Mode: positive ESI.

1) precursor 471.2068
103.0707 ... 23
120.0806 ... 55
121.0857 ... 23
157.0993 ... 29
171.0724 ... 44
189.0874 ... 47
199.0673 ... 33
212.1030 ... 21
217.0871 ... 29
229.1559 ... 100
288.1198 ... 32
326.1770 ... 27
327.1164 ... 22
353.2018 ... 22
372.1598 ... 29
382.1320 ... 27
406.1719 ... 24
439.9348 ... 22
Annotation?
Small ions: 120.0806 C8H10N+. Commonly read as 120.0806 (phenylalanine immonium), though other structures fit. No confident formula. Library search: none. Eluted at 248 s.

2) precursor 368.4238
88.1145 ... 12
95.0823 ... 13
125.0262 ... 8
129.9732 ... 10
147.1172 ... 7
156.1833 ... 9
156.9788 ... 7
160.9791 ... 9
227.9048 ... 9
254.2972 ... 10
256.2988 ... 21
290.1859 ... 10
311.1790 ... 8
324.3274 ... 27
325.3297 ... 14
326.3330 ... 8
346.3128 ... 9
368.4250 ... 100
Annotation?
Tentative composition C25H54N+. This scan alone may not settle the call. Eluted at 493 s.

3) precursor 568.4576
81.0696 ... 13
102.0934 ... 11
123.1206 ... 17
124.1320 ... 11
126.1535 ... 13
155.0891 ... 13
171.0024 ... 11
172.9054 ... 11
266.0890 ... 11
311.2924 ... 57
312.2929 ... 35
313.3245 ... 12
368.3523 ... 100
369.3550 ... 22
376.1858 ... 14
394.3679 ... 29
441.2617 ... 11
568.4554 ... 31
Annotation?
Tentative composition C33H62NO6+. Eluted at 505 s.

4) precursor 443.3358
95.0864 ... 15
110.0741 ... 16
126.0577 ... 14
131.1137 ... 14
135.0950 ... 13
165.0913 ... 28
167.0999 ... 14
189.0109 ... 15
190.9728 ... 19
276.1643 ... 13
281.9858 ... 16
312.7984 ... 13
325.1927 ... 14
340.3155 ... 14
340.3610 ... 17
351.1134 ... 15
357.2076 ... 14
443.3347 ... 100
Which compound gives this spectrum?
Small ions: 95.0864 C7H11+. No confident formula. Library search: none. Eluted at 464 s.

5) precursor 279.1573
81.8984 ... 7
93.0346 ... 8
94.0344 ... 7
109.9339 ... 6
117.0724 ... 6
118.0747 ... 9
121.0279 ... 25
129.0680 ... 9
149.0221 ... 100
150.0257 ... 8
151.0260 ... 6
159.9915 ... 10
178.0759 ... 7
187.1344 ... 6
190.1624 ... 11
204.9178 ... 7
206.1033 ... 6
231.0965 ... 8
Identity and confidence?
Ion C16H23O4+, likely [M+H]+ of C16H22O4; structure open. Likely class: Benzene and substituted derivatives. Estimated probability 0.89. Eluted at 441 s.
Candidates for C16H22O4 [M+H]+, with the chance of each: Dibutyl phthalate, CCCCOC(=O)c1ccccc1C(=O)OCCCC: 0.29; Octyl hydrogen phthalate, CCCCCCCCOC(=O)c1ccccc1C(=O)O: 0.11; Diisobutyl phthalate, CC(C)COC(=O)c1ccccc1C(=O)OCC(C)C: 0.05; none of these: 0.55
Fragment ions: 149.0221: C8H5O3+; 121.0279: C7H5O2+

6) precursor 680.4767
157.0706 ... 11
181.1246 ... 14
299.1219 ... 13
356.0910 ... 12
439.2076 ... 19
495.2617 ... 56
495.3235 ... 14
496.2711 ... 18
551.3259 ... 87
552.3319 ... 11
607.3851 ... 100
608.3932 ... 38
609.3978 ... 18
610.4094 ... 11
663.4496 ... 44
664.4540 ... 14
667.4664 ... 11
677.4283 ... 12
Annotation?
Likely Tris(2,4-di-tert-butylphenyl)phosphate, CC(C)(C)c1ccc(OP(=O)(Oc2ccc(C(C)(C)C)cc2C(C)(C)C)Oc2ccc(C(C)(C)C)cc2C(C)(C)C)c(C(C)(C)C)c1 (C42H63O4P, [M+NH4]+). This scan alone may not settle the call. Estimated probability 0.72. Eluted at 494 s.
Candidates for C42H63O4P [M+NH4]+, with the chance of each: Tris(2,4-di-tert-butylphenyl)phosphate, CC(C)(C)c1ccc(OP(=O)(Oc2ccc(C(C)(C)C)cc2C(C)(C)C)Oc2ccc(C(C)(C)C)cc2C(C)(C)C)c(C(C)(C)C)c1: 0.72; none of these: 0.28
Fragment ions: 663.4496: C42H64O4P+; 607.3851: C38H56O4P+; 551.3259: C34H48O4P+; 495.2617: C30H40O4P+

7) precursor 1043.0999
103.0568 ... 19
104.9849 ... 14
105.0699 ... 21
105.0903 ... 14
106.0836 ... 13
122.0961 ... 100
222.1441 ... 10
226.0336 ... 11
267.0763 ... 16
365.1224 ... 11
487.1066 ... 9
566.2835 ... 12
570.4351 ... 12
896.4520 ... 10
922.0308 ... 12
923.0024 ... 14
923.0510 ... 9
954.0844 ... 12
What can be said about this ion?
Small ions: 122.0961 C8H12N+, 105.0903 C5H13O2+, 105.0699 C8H9+. No confident formula. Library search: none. Eluted at 72 s.

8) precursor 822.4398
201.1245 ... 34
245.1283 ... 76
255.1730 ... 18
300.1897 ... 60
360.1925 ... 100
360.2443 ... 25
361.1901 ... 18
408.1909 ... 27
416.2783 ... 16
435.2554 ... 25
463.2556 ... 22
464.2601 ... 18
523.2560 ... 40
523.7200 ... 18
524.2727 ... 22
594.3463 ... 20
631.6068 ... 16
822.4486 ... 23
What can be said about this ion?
Ion C42H60N7O10+, likely [M+H]+ of C42H59N7O10; structure open. This scan alone may not settle the call. Estimated probability 0.78. Eluted at 260 s.
Candidates for C42H59N7O10 [M+H]+, with the chance of each: CC(C)CC(NC(=O)C(N)CO)C(=O)NC(C(=O)NC(Cc1ccc(O)cc1)C(=O)N1CCCC1C(=O)NC(Cc1ccccc1)C(=O)N1CCCC1C(=O)O)C(C)C (in silico): 0.08; CCC(C)C(NC(=O)C(N)CO)C(=O)NC(C(=O)NC(Cc1ccc(O)cc1)C(=O)N1CCCC1C(=O)NC(Cc1ccccc1)C(=O)N1CCCC1C(=O)O)C(C)C (in silico): 0.03; none of these: 0.89
Fragment ions: 360.2443: C24H30N3+; 255.1730: C18H23O+; 245.1283: C14H17N2O2+

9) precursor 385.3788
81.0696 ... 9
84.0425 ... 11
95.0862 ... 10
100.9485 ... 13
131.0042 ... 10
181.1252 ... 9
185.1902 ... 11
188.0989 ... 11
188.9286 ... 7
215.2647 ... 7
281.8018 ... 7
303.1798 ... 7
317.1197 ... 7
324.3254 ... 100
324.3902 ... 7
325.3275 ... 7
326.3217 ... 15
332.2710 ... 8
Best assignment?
Tentative composition C23H49N2O2+. Estimated probability 0.61. Eluted at 458 s.
Candidates for C23H48N2O2 [M+H]+, with the chance of each: N,N-dimethyl-3-(octadecanoylamino)propan-1-amine oxide, CCCCCCCCCCCCCCCCCC(=O)NCCC[N+](C)(C)[O-]: 0.19; none of these: 0.81
Fragment ions: 324.3254: C21H42NO+; 185.1902: C12H25O+; 95.0862: C7H11+; 81.0696: C6H9+

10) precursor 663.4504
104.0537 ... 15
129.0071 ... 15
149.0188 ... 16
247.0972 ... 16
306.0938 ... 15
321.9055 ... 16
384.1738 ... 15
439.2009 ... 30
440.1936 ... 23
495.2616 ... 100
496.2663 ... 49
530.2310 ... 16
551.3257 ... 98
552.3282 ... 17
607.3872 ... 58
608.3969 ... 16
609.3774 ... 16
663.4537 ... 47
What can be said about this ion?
Tentatively Tris(2,4-di-tert-butylphenyl)phosphate, CC(C)(C)c1ccc(OP(=O)(Oc2ccc(C(C)(C)C)cc2C(C)(C)C)Oc2ccc(C(C)(C)C)cc2C(C)(C)C)c(C(C)(C)C)c1 or a related isomer (C42H63O4P, [M+H]+). Eluted at 461 s.

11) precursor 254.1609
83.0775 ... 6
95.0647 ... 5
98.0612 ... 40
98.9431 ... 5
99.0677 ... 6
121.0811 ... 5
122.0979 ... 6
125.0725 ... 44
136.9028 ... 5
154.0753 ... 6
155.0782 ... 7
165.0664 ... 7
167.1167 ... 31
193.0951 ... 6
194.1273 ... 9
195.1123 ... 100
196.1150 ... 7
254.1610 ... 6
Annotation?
Tentative composition C10H24NO6+. This spectrum alone may not be enough to confirm it. Some main peaks are unassigned, so the spectrum may be mixed. Eluted at 50 s.

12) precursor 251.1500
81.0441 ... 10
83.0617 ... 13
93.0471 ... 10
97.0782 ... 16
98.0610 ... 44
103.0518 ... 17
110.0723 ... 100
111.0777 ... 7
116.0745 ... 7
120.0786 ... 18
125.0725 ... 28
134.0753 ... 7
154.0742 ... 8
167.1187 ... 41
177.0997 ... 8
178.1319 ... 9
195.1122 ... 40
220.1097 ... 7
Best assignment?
Tentative composition C12H19N4O2+. Estimated probability 0.72. Eluted at 47 s.
Candidates for C12H18N4O2 [M+H]+, with the chance of each: Cyclo(histidyl-leucyl), CC(C)CC1NC(=O)C(Cc2cnc[nH]2)NC1=O: 0.44; none of these: 0.56
Fragment ions: 195.1122: C10H15N2O2+; 178.1319: C10H16N3+; 167.1187: C9H15N2O+; 98.0610: C5H8NO+; 81.0441: C4H5N2+

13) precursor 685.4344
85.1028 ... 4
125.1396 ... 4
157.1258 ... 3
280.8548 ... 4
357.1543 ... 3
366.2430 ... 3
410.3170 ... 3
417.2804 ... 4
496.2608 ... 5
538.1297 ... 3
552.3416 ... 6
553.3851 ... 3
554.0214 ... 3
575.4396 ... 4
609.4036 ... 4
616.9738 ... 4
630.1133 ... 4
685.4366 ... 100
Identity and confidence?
The ion is C42H63NaO4P+. This ion alone may not settle the call. Eluted at 493 s.

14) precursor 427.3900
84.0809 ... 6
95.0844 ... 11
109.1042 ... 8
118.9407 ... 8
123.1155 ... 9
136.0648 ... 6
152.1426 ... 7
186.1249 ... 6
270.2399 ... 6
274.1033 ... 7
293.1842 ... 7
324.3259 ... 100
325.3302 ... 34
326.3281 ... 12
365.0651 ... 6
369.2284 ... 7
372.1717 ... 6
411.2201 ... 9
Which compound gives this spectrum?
Tentatively carboxymethyl-dimethyl-[3-(octadecanoylamino)propyl]azanium, CCCCCCCCCCCCCCCCCC(=O)NCCC[N+](C)(C)CC(=O)[O-] or a related isomer (C25H50N2O3, [M+H]+). Estimated probability 0.64. Eluted at 445 s.
Candidates for C25H50N2O3 [M+H]+, with the chance of each: carboxymethyl-dimethyl-[3-(octadecanoylamino)propyl]azanium, CCCCCCCCCCCCCCCCCC(=O)NCCC[N+](C)(C)CC(=O)[O-]: 0.64; CC(C)CCCCCCCCCCCCCCC(=O)NCCC[N+](C)(C)CC(=O)[O-]: 0.12; none of these: 0.24
Fragment ions: 324.3259: C21H42NO+; 270.2399: C16H32NO2+; 152.1426: C10H18N+; 123.1155: C9H15+; 95.0844: C7H11+; 84.0809: C5H10N+

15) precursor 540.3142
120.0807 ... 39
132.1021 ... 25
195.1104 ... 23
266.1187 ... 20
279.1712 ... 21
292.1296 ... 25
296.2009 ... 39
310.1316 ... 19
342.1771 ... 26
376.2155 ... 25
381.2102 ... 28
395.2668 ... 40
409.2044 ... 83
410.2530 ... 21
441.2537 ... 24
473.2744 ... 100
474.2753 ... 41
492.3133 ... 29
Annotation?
Small ions: 120.0807 C8H10N+. Commonly read as 120.0807 (phenylalanine immonium), though other structures fit. No confident formula. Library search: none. Eluted at 290 s.

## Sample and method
Source: Escherichia coli
MS platform: maXis
Preparation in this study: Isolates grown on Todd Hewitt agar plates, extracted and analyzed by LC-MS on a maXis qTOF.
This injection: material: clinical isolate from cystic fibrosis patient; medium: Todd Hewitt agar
Dataset: CF Strains Todd Hewitt Agar
MassIVE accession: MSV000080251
